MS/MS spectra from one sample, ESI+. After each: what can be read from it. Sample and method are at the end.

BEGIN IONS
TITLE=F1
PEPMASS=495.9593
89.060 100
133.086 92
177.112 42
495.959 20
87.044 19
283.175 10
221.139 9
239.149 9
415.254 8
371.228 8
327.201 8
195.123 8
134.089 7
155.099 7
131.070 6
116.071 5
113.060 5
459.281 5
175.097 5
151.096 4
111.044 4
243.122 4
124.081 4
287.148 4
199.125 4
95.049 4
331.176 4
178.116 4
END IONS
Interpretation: Low-mass fragments fit 116.071 C5H10NO2+, 89.060 C4H9O2+, 87.044 C4H7O2+. Often a marker: 89.060 (polyethylene glycol unit); isomers are possible. No confident formula. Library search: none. Retention time: 12.1 min.

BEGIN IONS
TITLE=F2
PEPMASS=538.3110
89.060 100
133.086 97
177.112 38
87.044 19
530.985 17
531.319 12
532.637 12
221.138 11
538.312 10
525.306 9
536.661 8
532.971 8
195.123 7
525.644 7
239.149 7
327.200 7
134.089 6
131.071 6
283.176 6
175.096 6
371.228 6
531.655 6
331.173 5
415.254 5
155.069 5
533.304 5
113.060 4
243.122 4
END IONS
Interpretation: Low-mass fragments fit 89.060 C4H9O2+, 87.044 C4H7O2+. Often a marker: 89.060 (polyethylene glycol unit); isomers are possible. Candidate ion formulas, none certain: C25H49NO9P+, score 0.14. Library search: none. Retention time: 12.4 min.

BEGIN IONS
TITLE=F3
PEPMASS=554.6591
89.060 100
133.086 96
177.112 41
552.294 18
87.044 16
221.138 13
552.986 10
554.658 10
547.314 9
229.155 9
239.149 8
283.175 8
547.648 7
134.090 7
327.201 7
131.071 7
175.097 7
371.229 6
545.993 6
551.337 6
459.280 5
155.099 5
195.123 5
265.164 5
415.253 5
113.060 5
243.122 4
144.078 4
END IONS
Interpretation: Low-mass fragments fit 89.060 C4H9O2+, 87.044 C4H7O2+. Often a marker: 89.060 (polyethylene glycol unit); isomers are possible. No confident formula. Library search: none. Retention time: 12.5 min.

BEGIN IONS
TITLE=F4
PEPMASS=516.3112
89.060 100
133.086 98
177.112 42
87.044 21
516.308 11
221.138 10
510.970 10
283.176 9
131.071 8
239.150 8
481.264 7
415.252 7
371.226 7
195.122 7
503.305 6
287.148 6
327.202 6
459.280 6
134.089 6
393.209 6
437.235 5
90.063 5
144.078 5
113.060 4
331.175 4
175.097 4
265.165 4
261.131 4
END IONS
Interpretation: Low-mass fragments fit 89.060 C4H9O2+, 87.044 C4H7O2+. Often a marker: 89.060 (polyethylene glycol unit); isomers are possible. Candidate ion formulas, none certain: C26H46NO9+, score 0.09. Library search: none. Retention time: 12.3 min.

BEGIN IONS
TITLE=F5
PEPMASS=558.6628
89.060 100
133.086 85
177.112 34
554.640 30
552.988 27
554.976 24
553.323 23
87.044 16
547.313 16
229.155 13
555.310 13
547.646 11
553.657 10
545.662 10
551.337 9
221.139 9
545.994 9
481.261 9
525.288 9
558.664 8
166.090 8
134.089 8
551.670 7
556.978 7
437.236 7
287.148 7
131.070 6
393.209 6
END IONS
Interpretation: Low-mass fragments fit 89.060 C4H9O2+, 87.044 C4H7O2+. Often a marker: 89.060 (polyethylene glycol unit); isomers are possible. No confident formula. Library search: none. Retention time: 12.6 min.

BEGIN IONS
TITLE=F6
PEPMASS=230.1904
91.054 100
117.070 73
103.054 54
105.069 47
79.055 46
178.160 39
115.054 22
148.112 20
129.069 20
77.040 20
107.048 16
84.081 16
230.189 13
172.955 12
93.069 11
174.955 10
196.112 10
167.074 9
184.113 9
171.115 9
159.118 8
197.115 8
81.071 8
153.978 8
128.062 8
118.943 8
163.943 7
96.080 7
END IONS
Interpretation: Tentative composition C16H24N+. Retention time: 12.1 min.
Chance of each structure for C16H23N [M+H]+: 0.33 Rolicyclidine, c1ccc(C2(N3CCCC3)CCCCC2)cc1; 0.03 CC1CC2(CCCCC2)NCc2ccccc21; 0.64 something else
Peaks: 79.055: C6H7+; 84.081: C5H10N+; 91.054: C7H7+; 93.069: C7H9+; 96.080: C6H10N+; 103.054: C8H7+; 105.069: C8H9+; 115.054: C9H7+; 117.070: C9H9+; 129.069: C10H9+; 148.112: C10H14N+ (loss of C6H10); 159.118: C12H15+ (loss of C4H9N); 171.115: C13H15+ (loss of C3H9N); 178.160: C12H20N+ (loss of C4H4); 230.189: precursor

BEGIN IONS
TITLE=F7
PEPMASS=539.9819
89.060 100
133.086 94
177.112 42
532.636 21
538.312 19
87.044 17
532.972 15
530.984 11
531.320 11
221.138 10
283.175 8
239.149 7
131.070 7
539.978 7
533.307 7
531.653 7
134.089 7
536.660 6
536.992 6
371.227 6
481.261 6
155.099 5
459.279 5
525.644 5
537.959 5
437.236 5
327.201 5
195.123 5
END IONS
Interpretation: Low-mass fragments fit 89.060 C4H9O2+, 87.044 C4H7O2+. Often a marker: 89.060 (polyethylene glycol unit); isomers are possible. No confident formula. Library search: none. Retention time: 12.4 min.

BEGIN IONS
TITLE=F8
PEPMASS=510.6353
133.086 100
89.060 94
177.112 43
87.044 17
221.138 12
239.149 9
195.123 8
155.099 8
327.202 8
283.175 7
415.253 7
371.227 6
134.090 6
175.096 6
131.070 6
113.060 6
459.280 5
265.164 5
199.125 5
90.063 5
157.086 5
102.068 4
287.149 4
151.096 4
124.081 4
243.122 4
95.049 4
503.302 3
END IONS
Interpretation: Low-mass fragments fit 89.060 C4H9O2+, 87.044 C4H7O2+. Often a marker: 89.060 (polyethylene glycol unit); isomers are possible. No confident formula. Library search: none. Retention time: 12.3 min.

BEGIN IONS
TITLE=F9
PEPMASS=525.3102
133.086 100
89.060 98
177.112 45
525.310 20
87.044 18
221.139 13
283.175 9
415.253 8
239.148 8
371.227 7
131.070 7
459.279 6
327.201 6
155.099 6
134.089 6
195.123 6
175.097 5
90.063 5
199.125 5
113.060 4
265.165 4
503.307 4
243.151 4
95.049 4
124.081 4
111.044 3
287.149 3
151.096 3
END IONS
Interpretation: Low-mass fragments fit 89.060 C4H9O2+, 87.044 C4H7O2+. Often a marker: 89.060 (polyethylene glycol unit); isomers are possible. No confident formula. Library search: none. Retention time: 12.5 min.

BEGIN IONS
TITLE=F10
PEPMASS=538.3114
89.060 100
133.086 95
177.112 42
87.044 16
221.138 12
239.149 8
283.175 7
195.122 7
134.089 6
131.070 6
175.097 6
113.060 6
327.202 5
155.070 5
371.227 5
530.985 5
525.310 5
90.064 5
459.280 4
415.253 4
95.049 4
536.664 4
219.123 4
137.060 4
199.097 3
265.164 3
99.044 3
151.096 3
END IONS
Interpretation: Low-mass fragments fit 89.060 C4H9O2+, 87.044 C4H7O2+. Often a marker: 89.060 (polyethylene glycol unit); isomers are possible. Candidate ion formulas, none certain: C25H49NO9P+, score 0.15. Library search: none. Retention time: 12.5 min.

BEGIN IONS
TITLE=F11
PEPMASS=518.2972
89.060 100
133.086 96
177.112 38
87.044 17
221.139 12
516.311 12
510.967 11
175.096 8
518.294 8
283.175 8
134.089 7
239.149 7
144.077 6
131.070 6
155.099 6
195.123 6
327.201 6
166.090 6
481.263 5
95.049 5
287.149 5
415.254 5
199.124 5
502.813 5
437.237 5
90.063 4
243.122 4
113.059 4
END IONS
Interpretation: Low-mass fragments fit 89.060 C4H9O2+, 87.044 C4H7O2+. Often a marker: 89.060 (polyethylene glycol unit); isomers are possible. Candidate ion formulas, none certain: C25H44NO10+, score 0.12. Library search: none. Retention time: 12.3 min.

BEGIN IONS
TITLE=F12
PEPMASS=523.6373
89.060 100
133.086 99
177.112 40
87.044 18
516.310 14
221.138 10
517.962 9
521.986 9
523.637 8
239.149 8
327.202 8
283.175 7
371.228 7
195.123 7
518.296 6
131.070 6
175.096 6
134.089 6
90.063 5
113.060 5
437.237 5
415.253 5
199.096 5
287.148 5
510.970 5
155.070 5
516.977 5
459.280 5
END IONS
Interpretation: Low-mass fragments fit 89.060 C4H9O2+, 87.044 C4H7O2+. Often a marker: 89.060 (polyethylene glycol unit); isomers are possible. No confident formula. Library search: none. Retention time: 12.3 min.

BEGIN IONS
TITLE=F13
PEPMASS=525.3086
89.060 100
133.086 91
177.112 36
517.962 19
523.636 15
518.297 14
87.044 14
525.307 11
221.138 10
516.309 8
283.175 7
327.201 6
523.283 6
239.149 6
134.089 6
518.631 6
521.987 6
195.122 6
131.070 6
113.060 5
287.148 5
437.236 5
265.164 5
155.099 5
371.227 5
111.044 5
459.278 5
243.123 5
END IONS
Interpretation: Low-mass fragments fit 89.060 C4H9O2+, 87.044 C4H7O2+. Often a marker: 89.060 (polyethylene glycol unit); isomers are possible. No confident formula. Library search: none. Retention time: 12.2 min.

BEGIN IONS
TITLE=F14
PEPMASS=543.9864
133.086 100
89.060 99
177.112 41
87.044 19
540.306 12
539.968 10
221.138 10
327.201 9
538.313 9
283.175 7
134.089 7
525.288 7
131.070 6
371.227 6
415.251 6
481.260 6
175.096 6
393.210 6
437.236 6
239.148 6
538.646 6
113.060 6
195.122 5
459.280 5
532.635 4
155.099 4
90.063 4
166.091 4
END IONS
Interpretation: Low-mass fragments fit 89.060 C4H9O2+, 87.044 C4H7O2+. Often a marker: 89.060 (polyethylene glycol unit); isomers are possible. No confident formula. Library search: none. Retention time: 12.3 min.

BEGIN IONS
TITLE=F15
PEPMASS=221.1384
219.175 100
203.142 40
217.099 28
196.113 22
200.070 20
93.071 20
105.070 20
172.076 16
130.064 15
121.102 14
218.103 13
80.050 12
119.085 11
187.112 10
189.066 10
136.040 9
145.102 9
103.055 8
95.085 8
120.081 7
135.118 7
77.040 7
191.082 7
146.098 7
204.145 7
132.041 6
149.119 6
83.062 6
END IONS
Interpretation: Low-mass fragments fit 145.102 C11H13+, 135.118 C10H15+, 121.102 C9H13+, 103.055 C8H7+, 93.071 C7H9+, 80.050 C5H6N+. No confident formula. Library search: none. Retention time: 12.7 min.

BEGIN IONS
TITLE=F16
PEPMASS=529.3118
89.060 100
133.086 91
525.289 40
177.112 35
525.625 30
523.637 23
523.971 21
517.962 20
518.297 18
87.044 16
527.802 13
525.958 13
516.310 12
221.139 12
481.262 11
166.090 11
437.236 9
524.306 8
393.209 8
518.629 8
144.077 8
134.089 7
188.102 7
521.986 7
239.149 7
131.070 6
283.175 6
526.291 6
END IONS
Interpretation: Low-mass fragments fit 89.060 C4H9O2+, 87.044 C4H7O2+. Often a marker: 89.060 (polyethylene glycol unit); isomers are possible. No confident formula. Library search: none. Retention time: 12.2 min.

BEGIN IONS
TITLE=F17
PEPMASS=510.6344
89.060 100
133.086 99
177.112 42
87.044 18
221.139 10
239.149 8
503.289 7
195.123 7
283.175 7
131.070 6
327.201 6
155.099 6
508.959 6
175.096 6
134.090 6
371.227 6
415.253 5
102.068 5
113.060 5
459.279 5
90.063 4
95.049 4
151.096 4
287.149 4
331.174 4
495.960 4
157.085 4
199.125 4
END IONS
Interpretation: Low-mass fragments fit 89.060 C4H9O2+, 87.044 C4H7O2+. Often a marker: 89.060 (polyethylene glycol unit); isomers are possible. No confident formula. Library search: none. Retention time: 12.2 min.

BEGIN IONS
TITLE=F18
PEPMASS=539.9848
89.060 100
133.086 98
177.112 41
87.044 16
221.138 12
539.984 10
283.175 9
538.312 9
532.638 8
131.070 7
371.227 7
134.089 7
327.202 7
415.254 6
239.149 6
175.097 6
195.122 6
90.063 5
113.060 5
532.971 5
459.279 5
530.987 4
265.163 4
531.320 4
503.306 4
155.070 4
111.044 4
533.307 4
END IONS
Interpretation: Low-mass fragments fit 89.060 C4H9O2+, 87.044 C4H7O2+. Often a marker: 89.060 (polyethylene glycol unit); isomers are possible. No confident formula. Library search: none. Retention time: 12.3 min.

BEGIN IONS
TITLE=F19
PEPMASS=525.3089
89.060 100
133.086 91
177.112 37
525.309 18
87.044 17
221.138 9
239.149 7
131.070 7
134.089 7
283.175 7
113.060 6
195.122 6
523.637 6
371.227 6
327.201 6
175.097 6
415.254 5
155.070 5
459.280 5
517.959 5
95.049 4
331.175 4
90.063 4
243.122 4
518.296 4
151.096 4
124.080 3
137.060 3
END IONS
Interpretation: Low-mass fragments fit 89.060 C4H9O2+, 87.044 C4H7O2+. Often a marker: 89.060 (polyethylene glycol unit); isomers are possible. No confident formula. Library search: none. Retention time: 12.4 min.

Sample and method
Species: Xenorhabdus eapokensis
Instrument: impact
Method: UPLC-ESI-qTOF Impact II, positive mode
Material: bacterial culture extract
Extract: n-butanol extract of XAD-16 resin
Dataset: Xenorhabdus eapokensis
MassIVE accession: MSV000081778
